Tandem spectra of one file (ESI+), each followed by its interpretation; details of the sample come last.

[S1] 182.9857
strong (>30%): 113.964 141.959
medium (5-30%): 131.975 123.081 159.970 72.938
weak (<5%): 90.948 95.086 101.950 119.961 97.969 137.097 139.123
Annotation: Likely inorganic or metal-containing ion. Confidence 0.80. It comes off at 5.7 min.

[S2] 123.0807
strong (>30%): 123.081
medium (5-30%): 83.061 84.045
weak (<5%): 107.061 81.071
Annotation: Best ion formula, uncertain: C8H11O+. It comes off at 5.8 min.

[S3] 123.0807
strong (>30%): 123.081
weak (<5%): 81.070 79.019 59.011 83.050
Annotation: Likely formula C8H10O ([M+H]+, ion C8H11O+). Confidence 0.80. It comes off at 6.0 min.
Peak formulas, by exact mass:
123.081 precursor
81.070 C6H9+ (loss of C2H2O)
79.019 C5H3O+ (loss of C3H8)
Candidates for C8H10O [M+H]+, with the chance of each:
3-methylbicyclo[2.2.1]hept-5-en-2-one, CC1C(=O)C2C=CC1C2, p=8%
4,5-dimethyl-7-oxabicyclo[2.2.1]hepta-1(6),2-diene, CC1C=C2C=CC1(C)O2, p=8%
1-methylbicyclo[2.2.1]hept-2-en-7-one, CC12C=CC(CC1)C2=O, p=7%
not listed, p=77%

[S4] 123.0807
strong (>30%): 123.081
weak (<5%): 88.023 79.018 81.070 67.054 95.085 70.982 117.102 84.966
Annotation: Likely formula C8H10O ([M+H]+, ion C8H11O+). Confidence 0.95. It comes off at 6.0 min.
Peak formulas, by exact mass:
123.081 precursor
95.085 C7H11+ (loss of CO)
81.070 C6H9+ (loss of C2H2O)
79.018 C5H3O+ (loss of C3H8)
67.054 C5H7+ (loss of C3H4O)
Candidates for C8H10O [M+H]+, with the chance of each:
2-Phenylethanol, OCCc1ccccc1, p=17%
4-Methylbenzyl alcohol, Cc1ccc(CO)cc1, p=5%
not listed, p=78%

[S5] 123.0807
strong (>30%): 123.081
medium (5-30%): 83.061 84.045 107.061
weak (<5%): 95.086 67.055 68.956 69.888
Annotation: Best ion formula, uncertain: C8H11O+. It comes off at 6.1 min.

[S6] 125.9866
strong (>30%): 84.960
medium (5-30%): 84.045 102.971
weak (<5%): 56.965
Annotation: Probably not a sample metabolite as such: calcium adduct ion, CaC3H4NO2+. Confidence 0.65. It comes off at 6.1 min.

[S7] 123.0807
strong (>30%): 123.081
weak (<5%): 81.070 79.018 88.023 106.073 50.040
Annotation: Likely formula C8H10O ([M+H]+, ion C8H11O+). Confidence 0.89. It comes off at 6.1 min.
Peak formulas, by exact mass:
123.081 precursor
81.070 C6H9+ (loss of C2H2O)
79.018 C5H3O+ (loss of C3H8)
Candidates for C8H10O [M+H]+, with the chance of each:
2-Phenylethanol, OCCc1ccccc1, p=17%
4-Methylbenzyl alcohol, Cc1ccc(CO)cc1, p=4%
3-methylbenzyl alcohol, Cc1cccc(CO)c1, p=3%
not listed, p=76%

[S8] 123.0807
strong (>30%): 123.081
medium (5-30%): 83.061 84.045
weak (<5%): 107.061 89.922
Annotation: Likely formula C8H10O ([M+H]+, ion C8H11O+). It comes off at 6.2 min.

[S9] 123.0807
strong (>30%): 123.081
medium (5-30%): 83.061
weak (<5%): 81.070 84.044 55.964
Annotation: Likely formula C8H10O ([M+H]+, ion C8H11O+). It comes off at 6.2 min.

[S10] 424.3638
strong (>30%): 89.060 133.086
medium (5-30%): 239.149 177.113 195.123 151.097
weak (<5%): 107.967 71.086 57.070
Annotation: Likely Laureth-5, CCCCCCCCCCCCOCCOCCOCCOCCOCCO or a close isomer (C22H46O6, [M+NH4]+). Confidence 0.78. It comes off at 6.4 min.
Peak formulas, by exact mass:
239.149 C10H23O6+
195.123 C8H19O5+
151.097 C6H15O4+
Candidates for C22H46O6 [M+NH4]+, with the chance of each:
Laureth-5, CCCCCCCCCCCCOCCOCCOCCOCCOCCO, p=49%
CCCCCCCCCCC(C)OCCOCCOCCOCCOCCO, p=17%
CCCCCCCCCC(CC)OCCOCCOCCOCCOCCO, p=9%
CCCCCCCC(CCCC)OCCOCCOCCOCCOCCO, p=4%
not listed, p=21%

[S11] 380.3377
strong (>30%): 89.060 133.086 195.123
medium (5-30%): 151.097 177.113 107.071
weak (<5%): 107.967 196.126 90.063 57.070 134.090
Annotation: [M+NH4]+ of C20H42O5; a weak lead is 3,6,9,12-Tetraoxatetracosan-1-ol, CCCCCCCCCCCCOCCOCCOCCOCCO or something close to it. Confidence 0.69. It comes off at 6.4 min.
Peak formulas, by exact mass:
195.123 C8H19O5+
151.097 C6H15O4+
107.071 C4H11O3+
Candidates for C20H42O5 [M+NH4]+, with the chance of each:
3,6,9,12-Tetraoxatetracosan-1-ol, CCCCCCCCCCCCOCCOCCOCCOCCO, p=69%
2-[2-[2-(2-dodecan-2-yloxyethoxy)ethoxy]ethoxy]ethanol, CCCCCCCCCCC(C)OCCOCCOCCOCCO, p=9%
2-[2-[2-(2-dodecan-3-yloxyethoxy)ethoxy]ethoxy]ethanol, CCCCCCCCCC(CC)OCCOCCOCCOCCO, p=6%
not listed, p=16%

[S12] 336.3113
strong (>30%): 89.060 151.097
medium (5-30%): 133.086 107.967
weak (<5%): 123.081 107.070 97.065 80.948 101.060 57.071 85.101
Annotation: Likely Triethylene Glycol Monododecyl Ether, CCCCCCCCCCCCOCCOCCOCCO or a close isomer (C18H38O4, [M+NH4]+). Confidence 0.77. It comes off at 6.4 min.
Peak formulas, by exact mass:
151.097 C6H15O4+
123.081 C8H11O+
107.070 C4H11O3+
Candidates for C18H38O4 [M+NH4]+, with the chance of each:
Triethylene Glycol Monododecyl Ether, CCCCCCCCCCCCOCCOCCOCCO, p=77%
2-[2-(2-dodecan-2-yloxyethoxy)ethoxy]ethanol, CCCCCCCCCCC(C)OCCOCCOCCO, p=5%
2-[2-(2-dodecan-3-yloxyethoxy)ethoxy]ethanol, CCCCCCCCCC(CC)OCCOCCOCCO, p=4%
not listed, p=14%

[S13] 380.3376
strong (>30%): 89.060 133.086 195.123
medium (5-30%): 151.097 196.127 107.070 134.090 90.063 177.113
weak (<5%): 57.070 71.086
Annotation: [M+NH4]+ of C20H42O5; a weak lead is 3,6,9,12-Tetraoxatetracosan-1-ol, CCCCCCCCCCCCOCCOCCOCCOCCO or something close to it. Confidence 0.69. It comes off at 6.4 min.
Peak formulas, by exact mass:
195.123 C8H19O5+
151.097 C6H15O4+
107.070 C4H11O3+
Candidates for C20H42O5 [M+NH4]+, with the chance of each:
3,6,9,12-Tetraoxatetracosan-1-ol, CCCCCCCCCCCCOCCOCCOCCOCCO, p=69%
2-[2-[2-(2-dodecan-2-yloxyethoxy)ethoxy]ethoxy]ethanol, CCCCCCCCCCC(C)OCCOCCOCCOCCO, p=9%
2-[2-[2-(2-dodecan-3-yloxyethoxy)ethoxy]ethoxy]ethanol, CCCCCCCCCC(CC)OCCOCCOCCOCCO, p=6%
not listed, p=16%

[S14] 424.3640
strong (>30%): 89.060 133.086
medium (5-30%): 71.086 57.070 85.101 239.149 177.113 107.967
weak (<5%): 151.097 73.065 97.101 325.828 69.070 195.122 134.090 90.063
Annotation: [M+NH4]+ of C22H46O6; a weak lead is Laureth-5, CCCCCCCCCCCCOCCOCCOCCOCCOCCO or something close to it. Confidence 0.68. It comes off at 6.5 min.
Peak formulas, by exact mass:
239.149 C10H23O6+
151.097 C6H15O4+
85.101 C6H13+
71.086 C5H11+
57.070 C4H9+
Candidates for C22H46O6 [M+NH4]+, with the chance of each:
Laureth-5, CCCCCCCCCCCCOCCOCCOCCOCCOCCO, p=68%
CCCCCC(C)CCCCCOCCOCCOCCOCCOCCO, p=7%
CCCCCCCCC(C)CCOCCOCCOCCOCCOCCO, p=6%
CCCCCCC(C)CCCCOCCOCCOCCOCCOCCO, p=3%
not listed, p=16%

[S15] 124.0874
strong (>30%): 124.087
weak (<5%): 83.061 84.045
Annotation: Ion formula C6H10N3+; adduct and structure open. A better scan would help confirm this. Confidence 0.98. It comes off at 6.6 min.
Peak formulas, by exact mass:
124.087 precursor
83.061 C4H7N2+ (loss of C2H3N)

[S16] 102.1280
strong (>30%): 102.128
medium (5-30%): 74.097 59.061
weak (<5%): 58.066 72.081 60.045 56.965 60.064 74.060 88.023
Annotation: Likely Triethylamine, CCN(CC)CC (C6H15N, [M+H]+). Confidence 0.79. It comes off at 6.6 min.
Peak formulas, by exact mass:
102.128 precursor
74.097 C4H12N+ (loss of C2H4)
72.081 C4H10N+ (loss of C2H6)
58.066 C3H8N+ (loss of C3H8)
Candidates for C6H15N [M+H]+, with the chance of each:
Triethylamine, CCN(CC)CC, p=79%
not listed, p=21%

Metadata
Acquired on: Q Exactive
Sample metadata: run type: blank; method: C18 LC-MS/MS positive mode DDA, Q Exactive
Project: phase 3 300 human teeth samples
